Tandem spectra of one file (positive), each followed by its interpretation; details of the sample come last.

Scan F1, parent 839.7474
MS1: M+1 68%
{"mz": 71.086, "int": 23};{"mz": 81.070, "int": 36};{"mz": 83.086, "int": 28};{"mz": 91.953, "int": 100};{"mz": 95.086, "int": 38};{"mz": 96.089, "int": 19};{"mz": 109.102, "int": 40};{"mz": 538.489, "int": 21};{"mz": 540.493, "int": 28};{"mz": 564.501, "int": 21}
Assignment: By mass alone: 109.102 C8H13+, 95.086 C7H11+, 83.086 C6H11+, 81.070 C6H9+, 71.086 C5H11+. No confident formula. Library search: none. Retention 20.9 min. CE 27.5.

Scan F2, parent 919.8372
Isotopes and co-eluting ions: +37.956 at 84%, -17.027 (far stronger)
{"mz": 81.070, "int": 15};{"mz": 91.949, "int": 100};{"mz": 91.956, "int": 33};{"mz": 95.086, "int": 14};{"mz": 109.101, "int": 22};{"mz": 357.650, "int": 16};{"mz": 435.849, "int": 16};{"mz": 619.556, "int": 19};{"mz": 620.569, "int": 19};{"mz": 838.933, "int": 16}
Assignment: Tentative composition C57H111N2O6+. This ion alone may not settle the call. Much of the strong signal is not assigned to this ion. Retention 21.2 min. CE 27.5.

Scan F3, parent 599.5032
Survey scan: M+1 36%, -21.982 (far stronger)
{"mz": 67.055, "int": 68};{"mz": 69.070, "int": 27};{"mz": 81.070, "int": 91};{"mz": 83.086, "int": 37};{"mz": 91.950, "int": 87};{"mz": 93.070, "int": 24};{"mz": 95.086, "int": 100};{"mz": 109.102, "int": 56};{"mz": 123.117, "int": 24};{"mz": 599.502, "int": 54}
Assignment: Tentative composition C39H67O4+. Retention 21.1 min. CE 27.5.

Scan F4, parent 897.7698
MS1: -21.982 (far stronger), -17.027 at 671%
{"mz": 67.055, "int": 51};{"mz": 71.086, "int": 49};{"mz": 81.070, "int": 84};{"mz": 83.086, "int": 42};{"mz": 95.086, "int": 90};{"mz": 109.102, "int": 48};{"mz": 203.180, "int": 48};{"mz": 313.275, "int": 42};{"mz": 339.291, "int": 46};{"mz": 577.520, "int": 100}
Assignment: Tentative composition C57H102NO6+. Retention 20.7 min. CE 27.5.

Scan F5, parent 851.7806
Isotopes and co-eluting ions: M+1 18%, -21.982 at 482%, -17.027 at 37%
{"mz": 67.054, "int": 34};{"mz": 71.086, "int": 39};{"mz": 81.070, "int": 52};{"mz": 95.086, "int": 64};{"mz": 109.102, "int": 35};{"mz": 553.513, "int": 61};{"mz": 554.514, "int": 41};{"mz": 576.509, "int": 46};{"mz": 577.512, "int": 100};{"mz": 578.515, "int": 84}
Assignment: Tentative composition C52H103N2O6+. This ion alone may not settle the call. Retention 20.8 min. CE 27.5.

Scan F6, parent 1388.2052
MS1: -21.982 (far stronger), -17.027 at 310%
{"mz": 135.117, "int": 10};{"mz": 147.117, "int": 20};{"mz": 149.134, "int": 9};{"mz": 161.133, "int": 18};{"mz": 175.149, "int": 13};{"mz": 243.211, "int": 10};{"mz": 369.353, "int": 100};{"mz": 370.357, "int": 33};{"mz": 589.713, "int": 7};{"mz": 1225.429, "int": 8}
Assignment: By mass alone: 161.133 C12H17+, 149.134 C11H17+, 147.117 C11H15+, 135.117 C10H15+. No confident formula. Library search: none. Retention 21.3 min. CE 27.5.

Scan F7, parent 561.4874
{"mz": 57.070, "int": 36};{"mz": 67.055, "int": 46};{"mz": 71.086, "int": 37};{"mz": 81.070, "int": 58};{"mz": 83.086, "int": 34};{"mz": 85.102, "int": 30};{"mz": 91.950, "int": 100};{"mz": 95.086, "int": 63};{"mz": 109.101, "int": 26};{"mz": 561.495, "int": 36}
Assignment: Composition C36H65O4+; not identified further. A better scan would help confirm this. Retention 20.7 min. CE 27.5.
Candidates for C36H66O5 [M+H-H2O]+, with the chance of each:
CCCCCCC(O)CC=CCCCCCCCC(=O)OC(=O)CCCCCCCC=CCC(O)CCCCCC 4%
CCCCCC=CCC(CCCCCCCCC(=O)O)OC(CC=CCCCCC)CCCCCCCCC(=O)O 4%
CCCCCCC(CC=CCCCCCCCC(=O)O)OC(CC=CCCCCCCCC(=O)O)CCCCCC 3%
CCCCCCC(O)CC=CCCCCCCCC(=O)OC(CC=CCCCCCCCC(=O)O)CCCCCC 3%
other 86%

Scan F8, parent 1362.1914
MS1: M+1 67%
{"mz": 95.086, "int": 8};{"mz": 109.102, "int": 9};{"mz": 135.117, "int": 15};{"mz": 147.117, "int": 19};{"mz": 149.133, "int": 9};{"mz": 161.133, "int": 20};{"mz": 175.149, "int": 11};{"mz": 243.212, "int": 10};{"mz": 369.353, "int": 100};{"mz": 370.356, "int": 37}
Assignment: By mass alone: 161.133 C12H17+, 149.133 C11H17+, 147.117 C11H15+, 135.117 C10H15+, 109.102 C8H13+. No confident formula. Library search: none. Retention 21.2 min. CE 27.5.

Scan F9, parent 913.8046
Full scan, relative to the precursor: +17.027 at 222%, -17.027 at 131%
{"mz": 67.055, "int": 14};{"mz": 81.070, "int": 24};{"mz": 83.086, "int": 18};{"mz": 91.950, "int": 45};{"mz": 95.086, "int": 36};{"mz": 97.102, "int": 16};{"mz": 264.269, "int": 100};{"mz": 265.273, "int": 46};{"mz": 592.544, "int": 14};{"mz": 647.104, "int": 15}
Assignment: Composition C58H106NO6+; not identified further. Class: Glycerolipids. The selected precursor is its M+1 isotope peak. Retention 21.0 min. CE 27.5.

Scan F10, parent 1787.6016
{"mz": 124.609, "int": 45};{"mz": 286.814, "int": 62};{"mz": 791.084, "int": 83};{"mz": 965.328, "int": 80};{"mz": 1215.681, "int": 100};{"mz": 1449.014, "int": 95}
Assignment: Composition C114H212NO12+; not identified further. This ion alone may not settle the call. Much of the strong signal is not assigned to this ion. Retention 21.2 min. CE 27.5.

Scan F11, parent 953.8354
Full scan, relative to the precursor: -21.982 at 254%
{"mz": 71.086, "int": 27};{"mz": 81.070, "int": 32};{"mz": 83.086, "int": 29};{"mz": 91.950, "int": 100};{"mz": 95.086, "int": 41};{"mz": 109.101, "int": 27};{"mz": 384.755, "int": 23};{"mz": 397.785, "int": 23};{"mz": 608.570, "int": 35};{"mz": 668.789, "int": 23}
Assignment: Composition C61H110NO6+; not identified further. The selected precursor is its M+1 isotope peak. Retention 21.3 min. CE 27.5.

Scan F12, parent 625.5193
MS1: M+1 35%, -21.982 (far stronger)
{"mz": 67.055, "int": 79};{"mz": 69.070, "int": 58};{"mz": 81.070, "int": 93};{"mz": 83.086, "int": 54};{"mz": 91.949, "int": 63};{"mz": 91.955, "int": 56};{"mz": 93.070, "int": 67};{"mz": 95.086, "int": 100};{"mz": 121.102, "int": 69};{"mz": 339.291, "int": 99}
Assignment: C41H69O4+; most likely C41H70O5 as [M+H-H2O]+. No structure assigned. Class: Glycerolipids. Retention 21.0 min. CE 27.5.

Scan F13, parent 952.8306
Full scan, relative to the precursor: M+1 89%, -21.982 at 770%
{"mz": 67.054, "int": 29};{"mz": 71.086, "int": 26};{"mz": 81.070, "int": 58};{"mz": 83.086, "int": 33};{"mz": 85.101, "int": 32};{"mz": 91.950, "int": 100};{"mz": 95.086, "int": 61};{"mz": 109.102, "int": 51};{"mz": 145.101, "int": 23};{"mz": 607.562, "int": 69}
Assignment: Composition C61H110NO6+; not identified further. Class: Glycerolipids. A better scan would help confirm this. Retention 21.3 min. CE 27.5.

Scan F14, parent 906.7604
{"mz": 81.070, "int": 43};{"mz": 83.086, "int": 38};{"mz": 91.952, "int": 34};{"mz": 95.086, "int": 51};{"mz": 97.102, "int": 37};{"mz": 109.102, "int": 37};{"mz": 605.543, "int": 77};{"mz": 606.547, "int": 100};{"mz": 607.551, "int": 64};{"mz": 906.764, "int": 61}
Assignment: Tentative composition C57H102NaO6+. Class: Glycerolipids. The selected precursor is its M+1 isotope peak. The spectrum may be mixed. Retention 21.1 min. CE 27.5.

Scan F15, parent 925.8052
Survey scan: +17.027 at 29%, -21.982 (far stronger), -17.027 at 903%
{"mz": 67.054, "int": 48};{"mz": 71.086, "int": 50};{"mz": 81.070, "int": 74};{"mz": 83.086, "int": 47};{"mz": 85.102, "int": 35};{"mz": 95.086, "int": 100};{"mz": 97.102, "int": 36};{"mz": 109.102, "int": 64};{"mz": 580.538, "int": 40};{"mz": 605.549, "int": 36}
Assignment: Tentative composition C59H106NO6+. Retention 21.0 min. CE 27.5.

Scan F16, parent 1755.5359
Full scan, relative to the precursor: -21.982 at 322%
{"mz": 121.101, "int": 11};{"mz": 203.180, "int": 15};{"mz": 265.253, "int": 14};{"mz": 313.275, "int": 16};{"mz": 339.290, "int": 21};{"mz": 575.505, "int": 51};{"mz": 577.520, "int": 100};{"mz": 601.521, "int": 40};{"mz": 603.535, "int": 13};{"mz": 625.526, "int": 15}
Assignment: Composition C112H204NO12+; not identified further. This ion alone may not settle the call. Much of the strong signal is not assigned to this ion. Retention 20.7 min. CE 27.5.

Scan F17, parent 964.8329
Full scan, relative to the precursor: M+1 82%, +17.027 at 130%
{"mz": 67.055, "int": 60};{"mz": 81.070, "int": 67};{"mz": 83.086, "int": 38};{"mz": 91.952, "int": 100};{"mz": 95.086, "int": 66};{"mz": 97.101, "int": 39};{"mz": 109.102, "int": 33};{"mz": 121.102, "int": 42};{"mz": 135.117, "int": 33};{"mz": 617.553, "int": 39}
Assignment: Tentative composition C62H110NO6+. Retention 21.0 min. CE 27.5.

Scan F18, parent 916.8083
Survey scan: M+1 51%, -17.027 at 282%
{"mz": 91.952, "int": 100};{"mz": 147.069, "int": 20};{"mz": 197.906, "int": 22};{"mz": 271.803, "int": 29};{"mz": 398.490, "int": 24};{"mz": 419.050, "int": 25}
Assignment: Tentative composition C58H108NO6+. The selected precursor is its M+2 isotope peak. Retention 20.8 min. CE 27.5.

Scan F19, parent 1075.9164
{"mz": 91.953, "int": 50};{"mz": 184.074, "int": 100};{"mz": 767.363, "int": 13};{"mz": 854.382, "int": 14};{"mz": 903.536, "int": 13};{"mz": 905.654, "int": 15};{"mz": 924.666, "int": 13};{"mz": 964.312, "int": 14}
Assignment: Tentative composition C65H124N2O7P+. A better scan would help confirm this. Much of the strong signal is not assigned to this ion. Retention 20.7 min. CE 27.5.

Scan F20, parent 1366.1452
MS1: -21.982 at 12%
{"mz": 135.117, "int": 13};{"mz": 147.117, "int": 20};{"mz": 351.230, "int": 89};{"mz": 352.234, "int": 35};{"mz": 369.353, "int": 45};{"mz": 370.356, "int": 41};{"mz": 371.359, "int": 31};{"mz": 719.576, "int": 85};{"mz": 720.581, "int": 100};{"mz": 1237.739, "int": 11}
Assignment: By mass alone: 147.117 C11H15+, 135.117 C10H15+. No confident formula. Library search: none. Retention 21.2 min. CE 27.5.

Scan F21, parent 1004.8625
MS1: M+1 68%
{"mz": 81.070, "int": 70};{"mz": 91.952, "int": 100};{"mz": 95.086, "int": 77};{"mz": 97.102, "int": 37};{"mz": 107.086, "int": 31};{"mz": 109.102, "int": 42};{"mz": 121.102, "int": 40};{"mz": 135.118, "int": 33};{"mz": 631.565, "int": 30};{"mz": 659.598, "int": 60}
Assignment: Fragment formulas: 659.598 C43H79O4+, 95.086 C7H11+, 81.070 C6H9+. Composition C65H114NO6+; not identified further. Retention 21.2 min. CE 27.5.

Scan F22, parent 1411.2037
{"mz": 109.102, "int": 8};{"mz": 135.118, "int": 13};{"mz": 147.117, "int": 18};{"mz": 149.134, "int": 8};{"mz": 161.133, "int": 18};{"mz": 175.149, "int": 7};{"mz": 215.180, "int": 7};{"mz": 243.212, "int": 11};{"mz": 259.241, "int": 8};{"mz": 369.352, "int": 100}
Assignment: Likely the lipid CE 22:6 (C49H76O2, [2M+NH4]+). This ion alone may not settle the call. Retention 21.2 min. CE 27.5.

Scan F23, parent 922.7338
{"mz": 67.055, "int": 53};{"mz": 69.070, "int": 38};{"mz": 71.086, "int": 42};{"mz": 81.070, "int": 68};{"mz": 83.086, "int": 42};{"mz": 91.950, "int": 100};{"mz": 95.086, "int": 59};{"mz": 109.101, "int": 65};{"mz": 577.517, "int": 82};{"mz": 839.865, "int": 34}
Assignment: By mass alone: 109.101 C8H13+, 95.086 C7H11+, 83.086 C6H11+, 81.070 C6H9+, 67.055 C5H7+. No confident formula. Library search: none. The spectrum may be mixed. Retention 20.9 min. CE 27.5.

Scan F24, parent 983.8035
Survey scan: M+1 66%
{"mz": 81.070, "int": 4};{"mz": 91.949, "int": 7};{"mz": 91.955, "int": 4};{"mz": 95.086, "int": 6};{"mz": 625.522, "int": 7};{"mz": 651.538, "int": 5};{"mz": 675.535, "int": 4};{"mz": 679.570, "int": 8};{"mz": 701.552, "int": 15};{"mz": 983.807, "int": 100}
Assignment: C63H108NaO6+; most likely C63H108O6 as [M+Na]+. No structure assigned. Class: Glycerolipids. A better scan would help confirm this. Retention 21.0 min. CE 27.5.

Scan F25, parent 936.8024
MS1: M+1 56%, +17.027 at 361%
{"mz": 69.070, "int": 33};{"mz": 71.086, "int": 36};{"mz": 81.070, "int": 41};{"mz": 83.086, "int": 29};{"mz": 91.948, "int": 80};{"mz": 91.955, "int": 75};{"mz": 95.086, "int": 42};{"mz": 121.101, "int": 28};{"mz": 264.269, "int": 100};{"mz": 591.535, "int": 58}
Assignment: Tentative composition C60H106NO6+. Retention 20.8 min. CE 27.5.

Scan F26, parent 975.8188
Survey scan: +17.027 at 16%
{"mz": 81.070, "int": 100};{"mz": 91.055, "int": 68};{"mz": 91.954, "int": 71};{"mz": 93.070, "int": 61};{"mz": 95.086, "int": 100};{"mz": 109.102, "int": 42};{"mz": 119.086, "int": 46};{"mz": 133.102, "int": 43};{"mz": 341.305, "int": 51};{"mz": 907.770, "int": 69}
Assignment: Composition C63H108NO6+; not identified further. Class: Glycerolipids. The selected precursor is its M+1 isotope peak. Retention 20.7 min. CE 27.5.

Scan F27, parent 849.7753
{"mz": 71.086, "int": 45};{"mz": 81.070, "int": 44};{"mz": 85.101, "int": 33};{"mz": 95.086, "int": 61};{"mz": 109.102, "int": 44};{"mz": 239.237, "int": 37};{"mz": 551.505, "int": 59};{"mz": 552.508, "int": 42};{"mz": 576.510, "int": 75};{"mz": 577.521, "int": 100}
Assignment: Tentative composition C53H102NO6+. Retention 21.1 min. CE 27.5.

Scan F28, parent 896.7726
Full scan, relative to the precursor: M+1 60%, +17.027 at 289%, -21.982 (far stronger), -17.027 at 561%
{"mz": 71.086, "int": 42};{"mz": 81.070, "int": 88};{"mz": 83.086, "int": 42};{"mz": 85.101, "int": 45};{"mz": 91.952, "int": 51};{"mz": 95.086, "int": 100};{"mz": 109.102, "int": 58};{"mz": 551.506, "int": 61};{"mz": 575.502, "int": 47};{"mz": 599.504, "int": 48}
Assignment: C57H102NO6+; most likely C57H98O6 as [M+NH4]+. No structure assigned. Class: Glycerolipids. A better scan would help confirm this. Retention 20.7 min. CE 27.5.

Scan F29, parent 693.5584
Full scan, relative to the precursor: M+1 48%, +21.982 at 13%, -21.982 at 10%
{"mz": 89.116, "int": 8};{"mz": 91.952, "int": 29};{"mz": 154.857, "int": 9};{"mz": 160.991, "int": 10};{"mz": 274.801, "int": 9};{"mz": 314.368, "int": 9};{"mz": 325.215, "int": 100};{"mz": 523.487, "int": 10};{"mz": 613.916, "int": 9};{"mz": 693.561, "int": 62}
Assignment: Likely the lipid CE 20:5 (C47H74O2, [M+Na]+). This ion alone may not settle the call. Retention 21.0 min. CE 27.5.

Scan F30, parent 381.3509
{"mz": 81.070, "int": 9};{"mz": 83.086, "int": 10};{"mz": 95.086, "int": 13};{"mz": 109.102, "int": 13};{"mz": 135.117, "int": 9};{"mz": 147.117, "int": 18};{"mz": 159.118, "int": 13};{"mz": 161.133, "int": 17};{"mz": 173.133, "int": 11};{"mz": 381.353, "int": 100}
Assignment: Composition C28H45+; not identified further. Class: Steroids and steroid derivatives. Retention 21.3 min. CE 27.5.
Candidates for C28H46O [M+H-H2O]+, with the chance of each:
24-Methylenecholesterol, C=C(CCC(C)C1CCC2C3CC=C4CC(O)CCC4(C)C3CCC12C)C(C)C 12%
other 88%

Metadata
Sample origin: Mus musculus
Acquired on: Thermo Q Exactive Orbitrap
Medium: control diet
Treatment: dimethyl fumarate
Material: blood plasma
Sample: diet: ctrl; chromatography: Reversed phase; Thermo Acclaim C30 (150 x 2.1mm,3um); sample source: Plasma
Title: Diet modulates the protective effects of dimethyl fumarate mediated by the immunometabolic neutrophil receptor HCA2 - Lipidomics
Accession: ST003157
